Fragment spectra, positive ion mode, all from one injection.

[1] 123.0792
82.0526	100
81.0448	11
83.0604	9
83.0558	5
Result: Fragments with one fitting formula: 83.0604 C4H7N2+, 81.0448 C4H5N2+. No confident formula. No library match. It comes off at 6.8 min.

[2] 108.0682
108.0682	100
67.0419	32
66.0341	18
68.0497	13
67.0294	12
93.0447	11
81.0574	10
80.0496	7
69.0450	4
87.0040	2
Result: Neutral losses: HCN to 81.0574. Fragments with one fitting formula: 80.0496 C5H6N+, 69.0450 C3H5N2+, 68.0497 C4H6N+, 67.0294 C3H3N2+, 66.0341 C4H4N+. No confident formula. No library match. It comes off at 6.7 min.

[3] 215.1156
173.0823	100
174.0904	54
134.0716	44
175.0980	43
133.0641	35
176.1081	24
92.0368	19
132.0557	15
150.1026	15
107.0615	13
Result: Ion formula probably C8H15N4O3+. Another ion of the same compound would help confirm this. Some main peaks are unassigned, so the spectrum may be mixed. It comes off at 6.7 min.

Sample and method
Sample origin: Mus musculus
MS platform: Q-Exactive
Preparation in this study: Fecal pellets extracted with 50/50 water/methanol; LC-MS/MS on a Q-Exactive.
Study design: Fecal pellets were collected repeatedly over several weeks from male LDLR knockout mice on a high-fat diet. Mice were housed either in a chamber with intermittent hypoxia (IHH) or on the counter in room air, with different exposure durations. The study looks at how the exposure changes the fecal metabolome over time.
Material: feces
Genotype: LDLR knockout
Time: collection 1
Setting: In chamber
Cage: 10
Extract: 50/50 water/methanol
Treatment: intermittent hypoxia (IHH)
Medium: high-fat diet
Latitude and longitude as deposited: 32.84 N, 117.26 W
Dose: 4 weeks
Data set: Mouse Fecal Metabolites
MassIVE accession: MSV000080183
